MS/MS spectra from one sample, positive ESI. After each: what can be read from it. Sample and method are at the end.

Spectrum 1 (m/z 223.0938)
[93.0706,8] C7H9+,[107.0858,9] C8H11+,[119.0858,6] C9H11+,[121.1011,8],[123.0809,7] C8H11O+,[135.1169,6],[139.0752,6] C8H11O2+ (C2H5NaO2 lost),[145.1012,7],[149.0963,7] C10H13O+ (H3NaO3 lost),[159.1167,10],[163.0751,10] C10H11O2+ (H5NaO2 lost),[163.1118,15],[165.0908,9] C10H13O2+ (H3NaO2 lost),[177.0913,7],[177.1272,8],[205.0831,9] C10H14NaO3+ (H2O lost),[205.1214,17],[223.0941,100] C10H16NaO4+ (precursor)
What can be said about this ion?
Likely formula C10H16O4 ([M+Na]+, ion C10H16NaO4+). Retention 5.0 min.

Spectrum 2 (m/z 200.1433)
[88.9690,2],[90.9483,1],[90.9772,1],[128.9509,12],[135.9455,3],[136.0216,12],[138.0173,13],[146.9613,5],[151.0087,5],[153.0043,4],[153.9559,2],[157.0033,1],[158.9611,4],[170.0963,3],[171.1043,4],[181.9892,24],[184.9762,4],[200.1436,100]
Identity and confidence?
Ion formula probably C14H18N+. Retention 5.3 min.

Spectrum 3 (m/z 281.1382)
[95.0861,26] C7H11+,[105.0703,28] C8H9+,[107.0860,29] C8H11+,[123.0807,27] C8H11O+,[131.0857,24] C10H11+,[133.1014,24],[157.1021,23] C12H13+,[161.0965,27] C11H13O+,[175.1116,47] C12H15O+,[203.1071,32] C13H15O2+ (C2H6O3 lost),[217.1223,66] C14H17O2+ (CH2O2 + H2O lost),[221.1163,37],[235.1317,39],[245.1161,53],[263.0807,100],[263.1256,73],[263.1644,43],[281.1364,97] C15H21O5+ (precursor)
What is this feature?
Likely formula C15H20O5 ([M+H]+, ion C15H21O5+). Retention 5.5 min.

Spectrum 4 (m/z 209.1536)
[84.9603,100],[85.9635,15],[93.0704,12] C7H9+,[99.0445,19] C5H7O2+,[102.9707,16],[107.0858,16] C8H11+,[109.1016,16] C8H13+,[121.1012,14],[123.0807,34] C8H11O+ (C5H10O lost),[125.9866,14],[133.1013,15],[143.9968,25],[145.0008,15],[149.0961,14] C10H13O+ (C3H8O lost),[151.1118,40] C10H15O+ (C3H6O lost),[163.1119,14] C11H15O+ (C2H6O lost),[191.1427,13] C13H19O+ (H2O lost),[209.1517,21] C13H21O2+ (precursor)
Best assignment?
Likely formula C13H20O2 ([M+H]+, ion C13H21O2+). A better scan would help confirm this. Retention 4.8 min.
Candidates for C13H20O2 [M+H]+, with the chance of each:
- CC(=O)C=CC12OC1(C)CCCC2(C)C: 20%
- hydroxy-beta-ionone, CC(=O)C=CC1=C(C)CC(O)CC1(C)C: 8%
- none of these: 72%

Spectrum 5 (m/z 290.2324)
[85.0656,6] C5H9O+,[99.0443,4] C5H7O2+,[107.0860,5] C8H11+,[109.1015,51] C8H13+,[121.1014,5],[123.0807,10] C8H11O+,[127.1118,47] C8H15O+,[133.1015,6],[149.1329,8] C11H17+,[151.1116,17] C10H15O+,[153.0913,5] C9H13O2+,[167.1434,6],[173.1329,7] C13H17+,[191.1433,15] C13H19O+ (C2H13NO3 lost),[209.1535,57] C13H21O2+ (C2H11NO2 lost),[227.1641,100] C13H23O3+ (C2H9NO lost),[255.1133,5],[272.0935,4]
Identity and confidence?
Ion formula probably C15H32NO4+. Retention 4.8 min.

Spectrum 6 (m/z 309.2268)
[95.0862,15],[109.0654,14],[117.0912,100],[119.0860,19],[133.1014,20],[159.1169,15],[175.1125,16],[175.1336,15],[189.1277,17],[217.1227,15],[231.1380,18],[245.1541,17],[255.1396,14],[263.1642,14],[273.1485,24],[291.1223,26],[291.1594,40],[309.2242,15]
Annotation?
Composition C15H33O6+; not identified further. A better scan would help confirm this. Retention 5.4 min.

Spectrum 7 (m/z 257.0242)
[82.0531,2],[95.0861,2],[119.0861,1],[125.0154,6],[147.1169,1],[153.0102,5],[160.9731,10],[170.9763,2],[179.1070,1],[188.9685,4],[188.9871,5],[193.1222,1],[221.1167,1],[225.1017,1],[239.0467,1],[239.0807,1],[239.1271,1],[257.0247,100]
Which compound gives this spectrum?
No formula scored well. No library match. Retention 5.0 min.

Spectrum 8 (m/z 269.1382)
[81.0705,9] C6H9+,[97.0653,10] C6H9O+,[111.0811,9] C7H11O+,[121.1015,11],[123.0808,9] C8H11O+,[127.0754,22] C7H11O2+,[133.1014,9],[147.1171,10] C11H15+,[167.0703,29] C9H11O3+,[191.1070,10] C12H15O2+ (C2H6O3 lost),[205.1222,27] C13H17O2+ (CH2O2 + H2O lost),[209.1181,9] C12H17O3+ (C2H4O2 lost),[223.1326,42] C13H19O3+ (CH2O2 lost),[233.1168,15] C14H17O3+ (2 H2O lost),[233.1545,13],[251.1276,69] C14H19O4+ (H2O lost),[251.1652,9],[269.1379,100] C14H21O5+ (precursor)
Annotation?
Likely formula C14H20O5 ([M+H]+, ion C14H21O5+). Retention 5.4 min.

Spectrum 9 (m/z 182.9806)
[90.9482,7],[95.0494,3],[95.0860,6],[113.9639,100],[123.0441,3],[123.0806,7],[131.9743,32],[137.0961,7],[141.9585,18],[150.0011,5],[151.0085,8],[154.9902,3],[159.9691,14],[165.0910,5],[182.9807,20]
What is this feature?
Reads as inorganic or metal-containing ion. Retention 5.4 min.

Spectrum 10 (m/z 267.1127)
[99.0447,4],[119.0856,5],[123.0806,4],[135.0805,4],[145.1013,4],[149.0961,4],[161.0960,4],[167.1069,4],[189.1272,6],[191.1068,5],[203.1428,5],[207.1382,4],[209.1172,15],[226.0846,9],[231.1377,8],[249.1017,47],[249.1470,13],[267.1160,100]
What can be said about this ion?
Mass differences fit H2O to 249.1017, HCl to 231.1377. Small ions: 161.0960 C11H13O+, 149.0961 C10H13O+, 123.0806 C8H11O+, 119.0856 C9H11+, 99.0447 C5H7O2+. No formula scored well. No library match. Retention 5.4 min.

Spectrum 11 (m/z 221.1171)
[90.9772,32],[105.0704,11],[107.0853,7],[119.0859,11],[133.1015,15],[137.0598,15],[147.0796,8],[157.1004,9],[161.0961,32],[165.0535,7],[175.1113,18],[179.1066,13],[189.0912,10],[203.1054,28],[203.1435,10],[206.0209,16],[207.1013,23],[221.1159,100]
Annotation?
Mass differences fit CH4O to 189.0912, C2H2O to 179.1066, CH2O2 to 175.1113, C2H4O2 to 161.0961. Small ions: 161.0961 C11H13O+, 119.0859 C9H11+, 107.0853 C8H11+, 105.0704 C8H9+. No formula scored well. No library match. Retention 5.7 min.

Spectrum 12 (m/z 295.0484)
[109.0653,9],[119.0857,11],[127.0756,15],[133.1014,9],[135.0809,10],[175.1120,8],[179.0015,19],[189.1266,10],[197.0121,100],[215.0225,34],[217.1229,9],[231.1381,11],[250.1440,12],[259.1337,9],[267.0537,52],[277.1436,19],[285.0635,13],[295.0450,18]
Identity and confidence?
Reads as metal adduct ion. A better scan would help confirm this. Retention 5.6 min.

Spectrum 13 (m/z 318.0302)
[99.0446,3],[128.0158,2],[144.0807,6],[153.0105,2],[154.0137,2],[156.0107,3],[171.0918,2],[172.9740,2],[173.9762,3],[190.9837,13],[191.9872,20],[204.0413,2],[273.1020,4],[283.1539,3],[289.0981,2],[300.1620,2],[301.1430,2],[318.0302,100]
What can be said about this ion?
Small ions: 99.0446 C5H7O2+. No formula scored well. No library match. Retention 5.2 min.

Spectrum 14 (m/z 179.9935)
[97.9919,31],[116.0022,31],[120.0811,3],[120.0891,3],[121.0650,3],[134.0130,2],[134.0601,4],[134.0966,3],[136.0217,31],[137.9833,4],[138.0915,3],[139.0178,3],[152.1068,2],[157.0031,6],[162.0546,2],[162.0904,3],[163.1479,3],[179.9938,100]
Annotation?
Composition C8H6NS2+; not identified further. This ion alone may not settle the call. Retention 5.4 min.

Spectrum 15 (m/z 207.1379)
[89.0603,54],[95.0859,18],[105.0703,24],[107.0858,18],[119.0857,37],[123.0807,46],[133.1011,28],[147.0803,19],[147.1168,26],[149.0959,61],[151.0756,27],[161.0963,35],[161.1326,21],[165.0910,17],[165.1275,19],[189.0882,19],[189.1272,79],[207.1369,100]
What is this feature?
Mass differences fit H2O to 189.1272, C2H6O to 161.0963, C4H8 to 151.0756, C2H4O2 to 147.1168. Small ions: 165.1275 C11H17O+, 161.1326 C12H17+, 149.0959 C10H13O+, 147.1168 C11H15+, 147.0803 C10H11O+, 123.0807 C8H11O+, 119.0857 C9H11+, 107.0858 C8H11+, 105.0703 C8H9+, 95.0859 C7H11+, 89.0603 C4H9O2+. No formula scored well. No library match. Retention 5.3 min.

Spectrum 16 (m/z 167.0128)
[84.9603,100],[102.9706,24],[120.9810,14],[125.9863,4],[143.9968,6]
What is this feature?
Reads as inorganic or metal-containing ion. Retention 5.3 min.

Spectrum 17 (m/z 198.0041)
[123.0138,5],[136.0216,100] C7H6NS+ (CH2OS lost),[150.0008,5] C7H4NOS+ (CH4S lost),[151.0086,38] C7H5NOS+•,[179.9936,100] C8H6NS2+ (H2O lost),[182.9807,15] C7H5NOS2+•,[198.0042,22] C8H8NOS2+ (precursor)
Best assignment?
Likely formula C8H7NOS2 ([M+H]+, ion C8H8NOS2+). Class: Benzothiazoles. Retention 5.3 min.
Candidates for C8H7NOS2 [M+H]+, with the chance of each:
- 2-methylsulfinyl-1,3-benzothiazole, CS(=O)c1nc2ccccc2s1 (in silico): 21%
- none of these: 79%

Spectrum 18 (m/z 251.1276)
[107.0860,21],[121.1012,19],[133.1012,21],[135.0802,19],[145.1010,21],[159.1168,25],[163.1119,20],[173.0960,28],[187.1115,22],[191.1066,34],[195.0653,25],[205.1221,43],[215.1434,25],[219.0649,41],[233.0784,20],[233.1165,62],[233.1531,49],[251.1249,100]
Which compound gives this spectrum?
Mass differences fit CH2O2 to 205.1221, C4H8 to 195.0653, C2H4O2 to 191.1066, CH2O2 + H2O to 187.1115. Small ions: 173.0960 C12H13O+, 163.1119 C11H15O+, 107.0860 C8H11+. No formula scored well. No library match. Retention 5.6 min.

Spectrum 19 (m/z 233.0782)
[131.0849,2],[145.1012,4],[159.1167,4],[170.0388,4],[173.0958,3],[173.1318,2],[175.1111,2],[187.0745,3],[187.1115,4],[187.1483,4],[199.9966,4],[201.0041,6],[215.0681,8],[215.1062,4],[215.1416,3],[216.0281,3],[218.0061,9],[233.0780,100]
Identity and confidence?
Ion formula probably C11H14NaO4+. Retention 5.5 min.

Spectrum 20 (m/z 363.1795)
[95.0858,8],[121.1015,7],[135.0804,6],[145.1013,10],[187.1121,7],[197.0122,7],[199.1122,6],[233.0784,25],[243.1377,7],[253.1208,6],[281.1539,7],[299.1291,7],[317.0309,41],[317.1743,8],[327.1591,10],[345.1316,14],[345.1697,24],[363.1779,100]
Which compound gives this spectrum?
Mass differences fit H2O to 345.1697, 2 H2O to 327.1591, CH2O2 to 317.1743. Small ions: 95.0858 C7H11+. No formula scored well. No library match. Retention 5.7 min.

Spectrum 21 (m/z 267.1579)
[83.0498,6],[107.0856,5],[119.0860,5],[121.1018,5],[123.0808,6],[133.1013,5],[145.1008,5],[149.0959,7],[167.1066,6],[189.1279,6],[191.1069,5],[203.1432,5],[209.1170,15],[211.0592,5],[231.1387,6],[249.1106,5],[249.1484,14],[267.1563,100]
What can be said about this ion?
Mass differences fit H2O to 249.1484, CH2O2 + H2O to 203.1432. Small ions: 123.0808 C8H11O+, 119.0860 C9H11+, 107.0856 C8H11+, 83.0498 C5H7O+. No formula scored well. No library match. Retention 5.0 min.

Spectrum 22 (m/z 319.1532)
[81.0705,11] C6H9+,[95.0499,11] C6H7O+,[105.0702,10] C8H9+,[107.0861,10] C8H11+,[145.1005,10],[157.1013,11] C12H13+,[173.0962,12] C12H13O+,[213.1278,15] C15H17O+,[231.1376,10] C15H19O2+ (C3H4O3 lost),[241.1227,12] C16H17O2+ (C2H6O3 lost),[255.1381,15] C17H19O2+ (CH2O2 + H2O lost),[259.1339,12] C16H19O3+ (C2H4O2 lost),[273.1495,18] C17H21O3+ (CH2O2 lost),[283.1332,10] C18H19O3+ (2 H2O lost),[301.1090,11],[301.1438,25] C18H21O4+ (H2O lost),[301.1812,21],[319.1535,100] C18H23O5+ (precursor)
Annotation?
Ion formula probably C18H23O5+. Retention 5.6 min.

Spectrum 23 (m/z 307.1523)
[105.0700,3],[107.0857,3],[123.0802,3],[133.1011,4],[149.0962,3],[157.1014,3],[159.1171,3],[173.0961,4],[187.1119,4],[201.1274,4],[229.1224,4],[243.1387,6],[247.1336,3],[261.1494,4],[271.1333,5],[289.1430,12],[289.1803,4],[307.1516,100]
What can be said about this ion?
Mass differences fit H2O to 289.1430. Small ions: 173.0961 C12H13O+, 157.1014 C12H13+, 149.0962 C10H13O+, 107.0857 C8H11+, 105.0700 C8H9+. No formula scored well. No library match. Retention 5.1 min.

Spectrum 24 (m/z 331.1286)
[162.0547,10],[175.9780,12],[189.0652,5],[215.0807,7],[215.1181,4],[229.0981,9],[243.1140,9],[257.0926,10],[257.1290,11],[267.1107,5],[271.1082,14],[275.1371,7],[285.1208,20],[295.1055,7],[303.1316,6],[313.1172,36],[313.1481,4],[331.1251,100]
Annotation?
Mass differences fit C2H4O2 to 271.1082, C2H2O3 to 257.1290. No formula scored well. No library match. Retention 5.0 min.

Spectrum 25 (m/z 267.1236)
[83.0498,3] C5H7O+,[105.0703,3] C8H9+,[107.0860,5] C8H11+,[121.1014,4],[123.0804,4] C8H11O+,[149.0960,6] C10H13O+,[161.0958,4] C11H13O+,[167.1064,5] C10H15O2+,[189.1273,5] C13H17O+ (CH2O4 lost),[191.1069,5] C12H15O2+ (C2H4O3 lost),[203.1430,3],[207.1374,3],[209.1171,17] C12H17O3+ (C2H2O2 lost),[226.0848,13] C11H14O5+•,[231.1381,6],[249.1126,6] C14H17O4+ (H2O lost),[249.1482,14],[267.1243,100] C14H19O5+ (precursor)
What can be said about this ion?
Ion formula probably C14H19O5+. Retention 5.1 min.

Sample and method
Source given for the study: environmental samples
Acquired on: Q Exactive
Preparation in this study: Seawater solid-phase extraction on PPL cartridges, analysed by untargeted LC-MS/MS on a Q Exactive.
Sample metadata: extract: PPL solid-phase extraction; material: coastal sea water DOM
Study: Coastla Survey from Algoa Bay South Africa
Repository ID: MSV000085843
